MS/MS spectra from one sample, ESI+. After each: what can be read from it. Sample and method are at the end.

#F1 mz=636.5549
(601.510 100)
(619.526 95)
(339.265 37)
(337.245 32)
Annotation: Tentative composition C39H74NO5+. A better scan would help confirm this. It comes off at 1347 s.

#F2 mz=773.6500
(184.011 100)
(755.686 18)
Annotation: Tentative composition C44H90N2O6P+. A better scan would help confirm this. It comes off at 1381 s.

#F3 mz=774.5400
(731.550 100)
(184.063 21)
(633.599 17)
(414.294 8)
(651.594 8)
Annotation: Tentative composition C43H78NNaO7P+. A better scan would help confirm this. Much of the strong signal is not assigned to this ion. It comes off at 1318 s.

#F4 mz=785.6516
(184.015 100) = C7H7NO3P+
(767.652 16)
(725.568 13)
(726.634 9)
Annotation: Tentative composition C45H90N2O6P+. It comes off at 1359 s.

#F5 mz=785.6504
(184.016 100) = C7H7NO3P+
(767.609 17)
(725.481 10)
(726.540 6)
Annotation: Probably SM 40:2;O2, C45H89N2O6P, as [M+H]+. A better scan would help confirm this. It comes off at 1321 s.

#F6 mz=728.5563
(392.305 100)
(337.310 23) = C22H41O2+
(710.624 12)
Annotation: Tentative composition C41H79NO7P+. A better scan would help confirm this. It comes off at 1328 s.

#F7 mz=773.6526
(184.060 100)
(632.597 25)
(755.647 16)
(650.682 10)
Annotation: Tentative composition C44H90N2O6P+. A better scan would help confirm this. It comes off at 1352 s.

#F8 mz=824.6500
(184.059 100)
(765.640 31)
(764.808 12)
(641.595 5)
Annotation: Tentative composition C48H91NO7P+. A better scan would help confirm this. It comes off at 1363 s.

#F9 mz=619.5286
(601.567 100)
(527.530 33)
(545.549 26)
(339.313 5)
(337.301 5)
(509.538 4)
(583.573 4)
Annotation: Tentative composition C39H71O5+. A better scan would help confirm this. Much of the strong signal is not assigned to this ion. It comes off at 1355 s.

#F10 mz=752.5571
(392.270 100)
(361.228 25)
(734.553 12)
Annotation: Tentative composition C43H79NO7P+. It comes off at 1321 s.

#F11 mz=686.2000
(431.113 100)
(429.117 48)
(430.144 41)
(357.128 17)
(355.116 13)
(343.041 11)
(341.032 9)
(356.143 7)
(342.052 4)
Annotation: Likely siloxane background ion. A better scan would help confirm this. It comes off at 1303 s.

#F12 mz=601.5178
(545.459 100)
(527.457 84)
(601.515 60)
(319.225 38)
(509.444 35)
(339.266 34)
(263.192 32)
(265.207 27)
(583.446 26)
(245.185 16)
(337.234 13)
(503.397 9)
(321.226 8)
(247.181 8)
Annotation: Tentative composition C39H69O4+. A better scan would help confirm this. It comes off at 1348 s.

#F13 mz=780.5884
(392.296 100) = C27H38NO+
(389.354 41)
(762.621 12)
(639.603 4)
Annotation: Tentative composition C45H83NO7P+. Likely class: Glycerophospholipids. It comes off at 1365 s.

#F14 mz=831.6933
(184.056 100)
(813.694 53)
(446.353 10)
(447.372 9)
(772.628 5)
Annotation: Tentative composition C47H96N2O7P+. A better scan would help confirm this. It comes off at 1363 s.

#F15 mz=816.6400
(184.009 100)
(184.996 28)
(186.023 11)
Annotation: Tentative composition C46H89NO8P+. The selected precursor is its M+2 isotope peak. It comes off at 1342 s.

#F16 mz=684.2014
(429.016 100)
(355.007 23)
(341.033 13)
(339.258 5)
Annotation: Likely siloxane background ion. A better scan would help confirm this. It comes off at 1311 s.

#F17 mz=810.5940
(146.982 100) = C2H5NaO4P+
(627.532 87) = C39H72NaO4+ loss of C5H14NO4P
(184.073 69)
(605.550 54) = C39H73O4+
(751.524 28) = C41H77NaO8P+ loss of C3H9N
(810.599 12) = C44H86NNaO8P+ precursor
(467.253 6) = C23H41NaO6P+
(626.574 5)
Annotation: Tentative composition C44H86NNaO8P+. A better scan would help confirm this. It comes off at 1326 s.

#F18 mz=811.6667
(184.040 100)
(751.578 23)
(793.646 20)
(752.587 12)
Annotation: Tentative composition C47H92N2O6P+. A better scan would help confirm this. It comes off at 1361 s.

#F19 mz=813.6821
(184.063 100) = C11H8N2O+•
(795.714 19)
(689.613 15)
Annotation: Probably SM 42:2;O2, C47H93N2O6P, as [M+H]+. It comes off at 1380 s.

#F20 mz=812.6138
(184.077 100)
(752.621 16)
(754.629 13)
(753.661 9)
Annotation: Tentative composition C46H87NO8P+. A better scan would help confirm this. It comes off at 1319 s.

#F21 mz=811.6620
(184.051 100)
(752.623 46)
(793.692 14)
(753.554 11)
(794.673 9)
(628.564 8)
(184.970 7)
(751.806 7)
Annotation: Tentative composition C45H93N2NaO6P+. A better scan would help confirm this. It comes off at 1330 s.

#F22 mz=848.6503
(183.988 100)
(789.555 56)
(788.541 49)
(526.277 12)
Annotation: Tentative composition C50H91NO7P+. A better scan would help confirm this. Much of the strong signal is not assigned to this ion. It comes off at 1367 s.

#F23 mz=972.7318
(954.724 100) = C54H100NO12+ loss of H2O
(630.642 57)
(648.639 12)
Annotation: Probably Hex2Cer 42:2;O2, C54H101NO13, as [M+H]+. A better scan would help confirm this. It comes off at 1381 s.

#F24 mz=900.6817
(184.031 100)
(900.679 33) = C54H95NO7P+ precursor
(840.628 27) = C51H87NO6P+ loss of C3H8O
(841.644 16) = C52H90O6P+ loss of C2H5NO
(590.457 7) = C39H60NO3+
(717.736 5)
(882.608 5)
Annotation: Probably PC O-46:8, C54H94NO7P, as [M+H]+. A better scan would help confirm this. It comes off at 1374 s.

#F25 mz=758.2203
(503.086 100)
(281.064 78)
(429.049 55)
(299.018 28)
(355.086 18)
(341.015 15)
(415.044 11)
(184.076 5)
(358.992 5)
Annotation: Likely siloxane background ion. A better scan would help confirm this. It comes off at 1365 s.

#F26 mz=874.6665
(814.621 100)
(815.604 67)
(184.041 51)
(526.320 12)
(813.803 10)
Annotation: Tentative composition C52H93NO7P+. A better scan would help confirm this. It comes off at 1378 s.

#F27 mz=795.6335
(612.568 100) = C39H75NNaO2+ loss of C5H14NO4P
(736.562 34) = C41H80NNaO6P+ loss of C3H9N
(146.982 13) = C2H5NaO4P+
Annotation: C44H89N2NaO6P+; most likely C44H89N2O6P as [M+Na]+. No structure assigned. It comes off at 1365 s.

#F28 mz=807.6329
(624.568 100) = C40H75NNaO2+ loss of C5H14NO4P
(748.561 37) = C42H80NNaO6P+ loss of C3H9N
(146.982 10) = C2H5NaO4P+
Annotation: Tentatively the lipid SM 40:2;O2 (C45H89N2O6P, [M+Na]+). It comes off at 1342 s.

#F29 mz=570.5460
(570.547 100) = C35H72NO4+ precursor
(95.085 39) = C7H11+
(109.101 22) = C8H13+
(225.221 18) = C15H29O+
(272.297 18)
(121.101 18) = C9H13+
(135.117 18) = C10H15+
(123.117 12) = C9H15+
(254.286 11)
(97.101 10) = C7H13+
(149.133 8) = C11H17+
(137.133 6) = C10H17+
(111.117 6) = C8H15+
(107.085 6) = C8H11+
Annotation: Tentative composition C35H72NO4+. A better scan would help confirm this. It comes off at 1361 s.

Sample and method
Source: Homo sapiens
Acquired on: LTQ Velos ETD
Method: LC-MS/MS lipidomics positive mode
Material: blood plasma
Clinical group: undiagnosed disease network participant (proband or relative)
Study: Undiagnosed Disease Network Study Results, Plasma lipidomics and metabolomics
